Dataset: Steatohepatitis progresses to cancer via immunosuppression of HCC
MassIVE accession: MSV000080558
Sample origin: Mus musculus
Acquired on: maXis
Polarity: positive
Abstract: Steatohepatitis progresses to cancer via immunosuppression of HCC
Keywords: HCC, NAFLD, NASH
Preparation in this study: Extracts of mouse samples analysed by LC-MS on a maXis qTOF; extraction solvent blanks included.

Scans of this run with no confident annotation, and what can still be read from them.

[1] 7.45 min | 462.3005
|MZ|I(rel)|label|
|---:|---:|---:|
|462.3002|100|precursor|
|445.3354|1||
|445.2937|1||
|444.2893|5|C23H43NO5P+|
|389.2661|1||
|388.2646|3|C20H39NO4P+|
|309.3005|2||
|308.2979|8|C20H38NO+|
|291.2908|5||
|290.2873|20|C20H36N+|
|247.2436|3|C18H31+|
|198.0558|2||
|173.0228|3||
|165.1644|1||
|155.0132|2||
|147.1203|1||
|142.0282|2||
|135.1203|1||
|125.0022|1|C2H6O4P+|
|119.0882|1||
|95.0876|1||
|84.0805|1||
Call: Probably LPE O-18:3, C23H44NO6P, as [M+H]+.

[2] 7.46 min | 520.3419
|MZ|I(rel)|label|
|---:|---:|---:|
|520.3427|100|precursor|
|518.3228|65||
|517.3189|2||
|503.3398|2||
|502.3309|5|C26H49NO6P+|
|460.2595|3||
|459.2515|21||
|339.2914|5|C21H39O3+|
|338.2786|1||
|337.2742|4|C21H37O3+|
|314.2813|3||
|313.2767|19|C19H37O3+|
|258.1091|3||
|185.0794|4||
|184.0762|77||
|147.1176|1||
|146.9828|21||
|125.0003|4|C2H6O4P+|
|105.1128|2||
|104.1077|23|C5H14NO+|
|99.0835|1||
|86.0972|4|C5H12N+|
Call: A weak lead: LPC 18:2, C26H50NO7P, [M+H]+.

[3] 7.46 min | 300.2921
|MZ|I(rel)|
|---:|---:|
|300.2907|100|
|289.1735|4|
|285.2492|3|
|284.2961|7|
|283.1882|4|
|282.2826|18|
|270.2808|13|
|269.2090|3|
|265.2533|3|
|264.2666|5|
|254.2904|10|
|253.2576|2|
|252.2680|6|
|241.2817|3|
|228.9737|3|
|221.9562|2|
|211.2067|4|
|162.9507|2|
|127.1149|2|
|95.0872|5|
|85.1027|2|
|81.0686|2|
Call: The ion is C18H38NO2+.

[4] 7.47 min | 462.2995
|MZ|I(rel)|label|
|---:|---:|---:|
|462.2998|100|precursor|
|446.3003|1||
|445.2853|1||
|444.2895|5|C23H43NO5P+|
|388.2627|3|C20H39NO4P+|
|309.2993|2||
|308.2968|11|C20H38NO+|
|291.2898|3||
|290.2865|19|C20H36N+|
|247.2454|2|C18H31+|
|198.0565|1||
|173.0213|2|C3H10O6P+|
|165.1653|1|C12H21+|
|155.0121|3||
|149.1343|1|C11H17+|
|149.0978|1|C10H13O+|
|142.0289|2||
|135.1184|1|C10H15+|
|104.1067|1|C5H14NO+|
|98.9828|1||
|95.0873|2|C7H11+|
|81.0703|1|C6H9+|
Call: Probably LPE O-18:3, C23H44NO6P, as [M+H]+.

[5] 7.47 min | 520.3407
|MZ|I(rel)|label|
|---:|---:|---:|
|520.3417|100|precursor|
|518.3239|53||
|517.3130|2||
|503.3309|2||
|502.3363|4|C26H49NO6P+|
|460.2519|4||
|459.2507|11||
|339.2935|3||
|337.2730|1||
|314.2814|6||
|313.2767|17|C19H37O3+|
|258.1106|4|C8H21NO6P+|
|257.2487|1||
|185.0802|4||
|184.0753|76||
|166.0651|1||
|164.9939|2||
|146.9846|14|C4H4O4P+|
|125.0010|7|C2H6O4P+|
|104.1077|23|C5H14NO+|
|86.0949|3||
|85.1016|1||
Call: A weak lead: LPC 18:2, C26H50NO7P, [M+H]+.

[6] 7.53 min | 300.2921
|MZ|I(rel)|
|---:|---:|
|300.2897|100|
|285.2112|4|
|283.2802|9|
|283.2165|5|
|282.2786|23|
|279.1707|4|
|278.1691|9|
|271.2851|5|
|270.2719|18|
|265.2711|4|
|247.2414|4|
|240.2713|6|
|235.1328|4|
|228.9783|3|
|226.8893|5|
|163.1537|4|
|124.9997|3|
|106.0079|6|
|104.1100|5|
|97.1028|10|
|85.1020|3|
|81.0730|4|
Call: The ion is C18H38NO2+.

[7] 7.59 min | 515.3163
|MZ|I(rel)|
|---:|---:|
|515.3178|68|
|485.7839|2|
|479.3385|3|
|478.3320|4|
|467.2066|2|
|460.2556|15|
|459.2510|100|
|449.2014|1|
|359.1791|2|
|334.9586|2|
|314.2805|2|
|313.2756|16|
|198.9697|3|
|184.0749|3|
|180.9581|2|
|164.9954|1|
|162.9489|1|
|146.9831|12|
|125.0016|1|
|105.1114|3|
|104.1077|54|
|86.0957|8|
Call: Losses from the precursor: C4H8 to 459.2510. Small ions: 104.1077 C5H14NO+, 86.0957 C5H12N+. Formula: undetermined. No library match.

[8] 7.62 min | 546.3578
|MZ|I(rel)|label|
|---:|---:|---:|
|546.3583|100|precursor|
|544.3403|14||
|529.3496|2||
|528.3472|4|C28H51NO6P+|
|486.2647|1||
|485.2656|2||
|416.2795|1||
|363.2931|2||
|339.2922|3|C21H39O3+|
|258.1134|4||
|186.0828|1||
|185.0775|3||
|184.0759|71||
|146.9828|4||
|125.0024|6|C2H6O4P+|
|105.1093|1||
|104.1078|19|C5H14NO+|
|86.0971|3||
Call: Probably LPC 20:3, C28H52NO7P, as [M+H]+.

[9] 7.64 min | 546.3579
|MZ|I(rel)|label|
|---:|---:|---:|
|546.3566|100|precursor|
|544.3395|21||
|529.3452|1||
|528.3422|3||
|527.3273|1||
|496.3441|1||
|486.2711|1||
|485.2686|5||
|363.3033|1||
|340.2922|1||
|339.2939|5|C21H39O3+|
|258.1111|2||
|185.0783|5||
|184.0754|81||
|166.0671|2||
|146.9840|5|C4H4O4P+|
|125.0009|6|C2H6O4P+|
|104.1074|24|C5H14NO+|
|86.0966|4|C5H12N+|
Call: Probably LPC 20:3, C28H52NO7P, as [M+H]+.

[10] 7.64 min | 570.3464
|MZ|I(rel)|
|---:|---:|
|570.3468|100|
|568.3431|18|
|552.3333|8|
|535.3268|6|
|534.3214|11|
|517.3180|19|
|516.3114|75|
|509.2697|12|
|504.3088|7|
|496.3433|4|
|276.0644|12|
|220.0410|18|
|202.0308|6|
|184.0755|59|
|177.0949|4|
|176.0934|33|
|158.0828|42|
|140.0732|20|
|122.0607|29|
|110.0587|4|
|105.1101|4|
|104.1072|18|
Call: Losses from the precursor: H2O to 552.3333, 3 H2O to 516.3114. Small ions: 140.0732 C7H10NO2+, 104.1072 C5H14NO+. Formula: undetermined. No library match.

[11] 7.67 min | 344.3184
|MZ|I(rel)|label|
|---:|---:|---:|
|344.3192|100|precursor|
|342.7065|4||
|342.3781|11||
|328.3194|11||
|310.3133|8||
|300.2911|51|C18H38NO2+|
|297.1731|4||
|284.9452|5||
|284.3024|6||
|284.1040|5||
|283.2841|9||
|282.2811|36|C18H36NO+|
|271.2734|6||
|270.2869|17||
|265.2834|5||
|257.0365|4||
|252.2713|11|C17H34N+|
|243.1428|5||
|227.1759|4||
|214.1622|5||
|184.0754|5||
|88.0765|5|C4H10NO+|
Call: Ion formula probably C20H42NO3+.

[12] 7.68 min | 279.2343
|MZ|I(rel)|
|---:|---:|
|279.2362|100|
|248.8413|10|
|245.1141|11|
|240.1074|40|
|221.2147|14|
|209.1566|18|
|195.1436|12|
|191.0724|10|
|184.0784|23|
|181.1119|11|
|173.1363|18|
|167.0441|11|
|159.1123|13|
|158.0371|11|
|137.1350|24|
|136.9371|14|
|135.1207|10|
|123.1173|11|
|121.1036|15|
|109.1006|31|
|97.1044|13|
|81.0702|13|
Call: Ion formula probably C18H31O2+. Some main peaks are unassigned, so the spectrum may be mixed.

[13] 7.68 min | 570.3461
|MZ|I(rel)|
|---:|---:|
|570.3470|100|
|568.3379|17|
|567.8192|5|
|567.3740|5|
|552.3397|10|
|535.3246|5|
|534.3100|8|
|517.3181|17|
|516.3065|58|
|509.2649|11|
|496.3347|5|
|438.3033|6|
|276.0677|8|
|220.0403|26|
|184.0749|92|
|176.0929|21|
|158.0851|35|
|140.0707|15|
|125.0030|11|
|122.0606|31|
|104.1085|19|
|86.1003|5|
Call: Losses from the precursor: H2O to 552.3397. Small ions: 104.1085 C5H14NO+. Formula: undetermined. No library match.

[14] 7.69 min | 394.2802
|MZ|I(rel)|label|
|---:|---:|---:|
|392.3215|24||
|357.2828|17||
|273.2594|92|C20H33+|
|217.1973|35|C16H25+|
|205.1927|17||
|190.0914|20|C8H16NO2S+|
|173.1396|24||
|163.1519|47||
|159.1279|18||
|149.1349|64|C11H17+|
|137.1343|61|C10H17+|
|135.1208|25||
|122.0270|100|C3H8NO2S+|
|121.1028|31|C9H13+|
|119.0891|20|C6H15S+|
|109.1007|50|C8H13+|
|107.0881|24||
|97.1049|38||
|95.0841|74||
|93.0690|48|C7H9+|
|85.0284|26|C4H5O2+|
|81.0702|35|C6H9+|
Call: Ion formula probably C23H40NO2S+.
Structure candidates for C23H39NO2S [M+H]+, most likely first: S-geranylgeranyl-cysteine, CC(C)=CCCC(C)=CCCC(C)=CCCC(C)=CCSCC(N)C(=O)O 0.38 | CC(C)=CCCC(C)=CCCC(C)=CCCC(C)=CCOC(=O)C(N)CS 0.03 | other 0.59

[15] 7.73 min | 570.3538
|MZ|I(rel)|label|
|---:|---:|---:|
|570.3557|100|precursor|
|568.3375|4||
|553.3395|2||
|552.3391|4||
|534.3270|4||
|517.3102|3||
|516.3091|12|C26H47NO7P+|
|509.2669|2||
|438.3002|2||
|276.0658|4||
|220.0385|3||
|186.0807|1||
|185.0750|5||
|184.0755|68||
|176.0950|6||
|166.0691|1||
|158.0824|9|C7H12NO3+|
|140.0723|3|C7H10NO2+|
|125.0014|4|C2H6O4P+|
|122.0598|5|C7H8NO+|
|104.1074|19|C5H14NO+|
|86.0957|4|C5H12N+|
Call: C30H53NO7P+; most likely C30H52NO7P as [M+H]+. No structure assigned. Likely class: Glycerophospholipids. A better scan would help confirm this.

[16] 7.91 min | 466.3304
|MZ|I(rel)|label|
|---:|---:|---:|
|466.3299|100|precursor|
|464.3148|32||
|450.2994|6|C22H45NO6P+|
|449.3226|4||
|448.3205|15|C23H47NO5P+|
|446.3055|2||
|424.2908|4||
|423.2886|25|C21H44O6P+|
|407.2557|1|C20H40O6P+|
|328.2958|5||
|327.2904|26|C20H39O3+|
|313.2743|2|C19H37O3+|
|310.3145|2|C20H40NO+|
|296.2957|2|C19H38NO+|
|293.3093|3||
|292.3006|10|C20H38N+|
|173.0220|6|C3H10O6P+|
|155.0111|4|C3H8O5P+|
|142.0266|3|C2H9NO4P+|
|98.9844|3|H4O4P+|
|97.1007|2|C7H13+|
|85.1008|1|C6H13+|
Call: The ion is C23H49NO6P+. Likely class: Glycerophospholipids.

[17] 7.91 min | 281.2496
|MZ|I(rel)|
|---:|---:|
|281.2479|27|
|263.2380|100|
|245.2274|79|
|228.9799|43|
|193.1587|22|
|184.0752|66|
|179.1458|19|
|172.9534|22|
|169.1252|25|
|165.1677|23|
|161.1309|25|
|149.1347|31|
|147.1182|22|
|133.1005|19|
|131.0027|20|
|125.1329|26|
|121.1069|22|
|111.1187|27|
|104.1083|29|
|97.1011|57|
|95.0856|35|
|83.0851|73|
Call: Losses from the precursor: H2O to 263.2380, 2 H2O to 245.2274. Small ions: 169.1252 C10H17O2+, 149.1347 C11H17+, 125.1329 C9H17+, 111.1187 C8H15+, 97.1011 C7H13+, 83.0851 C6H11+. Formula: undetermined. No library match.

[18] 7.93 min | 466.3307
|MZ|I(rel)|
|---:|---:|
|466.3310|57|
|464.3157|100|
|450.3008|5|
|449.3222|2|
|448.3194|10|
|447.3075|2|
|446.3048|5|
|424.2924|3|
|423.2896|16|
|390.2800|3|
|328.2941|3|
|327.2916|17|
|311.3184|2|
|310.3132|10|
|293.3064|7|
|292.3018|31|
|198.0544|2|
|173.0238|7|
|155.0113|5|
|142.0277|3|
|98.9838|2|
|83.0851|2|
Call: The ion is C23H49NO6P+.

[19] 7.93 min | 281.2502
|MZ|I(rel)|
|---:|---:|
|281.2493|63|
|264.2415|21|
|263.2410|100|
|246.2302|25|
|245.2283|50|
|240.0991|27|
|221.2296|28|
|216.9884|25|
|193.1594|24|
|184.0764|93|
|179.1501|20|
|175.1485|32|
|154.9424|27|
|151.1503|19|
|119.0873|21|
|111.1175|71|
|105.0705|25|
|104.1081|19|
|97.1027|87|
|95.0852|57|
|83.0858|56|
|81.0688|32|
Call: Losses from the precursor: H2O to 263.2410, 2 H2O to 245.2283, C2H4O2 to 221.2296. Small ions: 151.1503 C11H19+, 111.1175 C8H15+, 97.1027 C7H13+, 83.0858 C6H11+. Formula: undetermined. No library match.

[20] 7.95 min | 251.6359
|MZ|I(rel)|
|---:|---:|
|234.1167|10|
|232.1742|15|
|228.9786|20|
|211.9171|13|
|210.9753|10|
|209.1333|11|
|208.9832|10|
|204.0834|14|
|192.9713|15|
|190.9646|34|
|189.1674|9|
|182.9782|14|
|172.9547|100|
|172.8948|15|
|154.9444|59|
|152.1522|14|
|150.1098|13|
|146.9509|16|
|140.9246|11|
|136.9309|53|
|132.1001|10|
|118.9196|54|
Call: Reads as inorganic or metal-containing ion. A better scan would help confirm this.

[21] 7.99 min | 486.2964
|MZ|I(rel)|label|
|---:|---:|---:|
|486.2950|100|precursor|
|483.3627|20||
|469.2988|5||
|467.2786|5||
|464.3163|7||
|444.2606|21||
|443.2524|61|C21H41NaO6P+|
|425.2478|7|C21H39NaO5P+|
|363.2783|7||
|314.2766|8||
|313.2743|24|C19H37O3+|
|313.2350|6||
|310.3083|6||
|292.3016|6||
|285.2443|10|C17H33O3+|
|187.0608|5||
|176.9932|32|C3H7NaO5P+|
|172.9508|6||
|154.9449|5||
|136.9314|10||
|133.1050|6||
|98.9825|6||
Call: A weak lead: LPE O-18:2, C23H46NO6P, [M+Na]+. A better scan would help confirm this.

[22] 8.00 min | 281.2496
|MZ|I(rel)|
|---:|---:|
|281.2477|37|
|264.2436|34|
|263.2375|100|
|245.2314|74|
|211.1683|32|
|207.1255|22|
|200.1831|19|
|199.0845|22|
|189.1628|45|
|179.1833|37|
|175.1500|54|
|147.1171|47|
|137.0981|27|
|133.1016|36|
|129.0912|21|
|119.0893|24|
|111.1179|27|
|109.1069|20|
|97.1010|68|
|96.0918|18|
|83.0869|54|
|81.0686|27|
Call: Losses from the precursor: H2O to 263.2375. Small ions: 111.1179 C8H15+, 97.1010 C7H13+, 83.0869 C6H11+. Formula: undetermined. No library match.
